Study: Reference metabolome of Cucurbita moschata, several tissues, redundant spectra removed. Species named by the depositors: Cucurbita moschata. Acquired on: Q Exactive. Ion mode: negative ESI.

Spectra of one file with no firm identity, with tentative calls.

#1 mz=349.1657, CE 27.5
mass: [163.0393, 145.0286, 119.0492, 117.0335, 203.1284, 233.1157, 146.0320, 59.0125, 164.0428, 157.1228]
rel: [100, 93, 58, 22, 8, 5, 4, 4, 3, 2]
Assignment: Ion formula C19H25O6-; adduct and structure open.

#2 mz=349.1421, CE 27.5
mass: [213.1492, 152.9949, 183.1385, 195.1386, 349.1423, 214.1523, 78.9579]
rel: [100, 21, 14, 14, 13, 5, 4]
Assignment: Best ion formula, uncertain: C15H26O7P-.

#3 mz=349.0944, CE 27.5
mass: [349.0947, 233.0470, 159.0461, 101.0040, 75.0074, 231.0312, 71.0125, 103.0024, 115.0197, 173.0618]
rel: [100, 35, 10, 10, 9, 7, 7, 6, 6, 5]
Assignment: Losses from the precursor: C6H8O6 to 173.0618. Tentative formulas, best first: C18H13N4O4- (score 0.23, explains 74%).

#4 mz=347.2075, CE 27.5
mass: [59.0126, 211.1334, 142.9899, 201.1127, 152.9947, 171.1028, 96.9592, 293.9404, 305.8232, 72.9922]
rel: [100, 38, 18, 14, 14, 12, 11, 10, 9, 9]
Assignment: Best ion formula, uncertain: C17H31O7-.

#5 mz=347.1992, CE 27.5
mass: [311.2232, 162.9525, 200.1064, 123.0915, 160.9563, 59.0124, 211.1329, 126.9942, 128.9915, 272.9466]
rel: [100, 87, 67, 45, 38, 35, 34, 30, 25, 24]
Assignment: Best ion formula, uncertain: C18H32ClO4-.

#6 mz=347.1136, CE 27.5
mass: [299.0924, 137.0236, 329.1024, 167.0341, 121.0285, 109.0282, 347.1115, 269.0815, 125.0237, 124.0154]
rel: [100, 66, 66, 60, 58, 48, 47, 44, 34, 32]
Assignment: Likely formula C18H20O7 ([M-H]-, ion C18H19O7-).

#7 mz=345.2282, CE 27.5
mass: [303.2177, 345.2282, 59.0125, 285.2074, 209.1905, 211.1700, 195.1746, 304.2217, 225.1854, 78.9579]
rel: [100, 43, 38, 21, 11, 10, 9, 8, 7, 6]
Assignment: Losses from the precursor: C2H2O to 303.2177, C2H4O2 to 285.2074.

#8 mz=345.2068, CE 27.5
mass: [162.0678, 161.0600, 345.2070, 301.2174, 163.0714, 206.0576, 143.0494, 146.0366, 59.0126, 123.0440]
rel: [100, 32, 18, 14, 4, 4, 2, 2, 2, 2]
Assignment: Best ion formula, uncertain: C21H29O4-.

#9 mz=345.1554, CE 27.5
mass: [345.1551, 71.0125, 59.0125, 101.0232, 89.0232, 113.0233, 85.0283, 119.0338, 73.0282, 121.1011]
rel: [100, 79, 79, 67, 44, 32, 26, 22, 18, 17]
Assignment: Best ion formula, uncertain: C16H25O8-. The call may need more than this one scan.

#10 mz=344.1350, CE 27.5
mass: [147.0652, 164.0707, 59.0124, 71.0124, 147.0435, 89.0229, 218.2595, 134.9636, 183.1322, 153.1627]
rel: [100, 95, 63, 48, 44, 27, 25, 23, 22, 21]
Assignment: Ion formula C15H22NO8-; adduct and structure open.

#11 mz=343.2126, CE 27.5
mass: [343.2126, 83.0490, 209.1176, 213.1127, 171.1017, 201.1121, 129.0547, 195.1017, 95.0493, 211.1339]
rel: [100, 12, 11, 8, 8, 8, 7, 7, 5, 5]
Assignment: Ion formula C18H31O6-; adduct and structure open.

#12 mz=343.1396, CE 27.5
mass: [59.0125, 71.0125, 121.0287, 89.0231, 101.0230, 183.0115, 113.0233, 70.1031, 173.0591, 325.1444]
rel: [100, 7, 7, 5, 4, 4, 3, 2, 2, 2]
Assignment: Best ion formula, uncertain: C16H23O8-. The call may need more than this one scan.

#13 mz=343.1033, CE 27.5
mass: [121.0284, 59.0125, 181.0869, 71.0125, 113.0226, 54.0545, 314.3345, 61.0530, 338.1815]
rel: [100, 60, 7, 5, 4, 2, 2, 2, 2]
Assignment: Tentative formulas, best first: C14H14F3N4O3- (score 0.09, explains 85%).

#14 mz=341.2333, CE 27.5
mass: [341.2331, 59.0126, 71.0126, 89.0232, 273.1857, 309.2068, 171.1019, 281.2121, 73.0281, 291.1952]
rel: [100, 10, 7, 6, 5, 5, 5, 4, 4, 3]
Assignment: Losses from the precursor: C2H4O2 to 281.2121.

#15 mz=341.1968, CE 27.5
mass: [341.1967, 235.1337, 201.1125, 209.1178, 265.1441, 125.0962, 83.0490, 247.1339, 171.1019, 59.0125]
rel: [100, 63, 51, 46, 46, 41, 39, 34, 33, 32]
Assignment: Ion formula C18H29O6-; adduct and structure open.
